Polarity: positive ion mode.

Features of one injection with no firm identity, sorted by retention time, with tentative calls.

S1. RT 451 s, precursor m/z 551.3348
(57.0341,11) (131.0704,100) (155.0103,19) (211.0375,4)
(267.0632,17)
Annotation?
Tentative composition C27H52O9P+.
Assigned peaks: m/z 57.0341 C3H5O+ | m/z 131.0704 C6H11O3+ | m/z 155.0103 C3H8O5P+ | m/z 211.0375 C6H12O6P+ | m/z 267.0632 C9H16O7P+

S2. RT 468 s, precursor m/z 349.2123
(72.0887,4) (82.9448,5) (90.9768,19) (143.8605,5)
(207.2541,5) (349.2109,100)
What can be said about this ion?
Tentative composition C19H29N2O4+. A better scan would help confirm this.

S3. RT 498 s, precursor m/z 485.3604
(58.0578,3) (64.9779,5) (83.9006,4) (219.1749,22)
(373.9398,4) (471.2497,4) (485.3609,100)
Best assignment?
Tentative composition C29H50NaO4+. This ion alone may not settle the call.
Assigned peaks: m/z 219.1749 C15H23O+ | m/z 485.3609 precursor
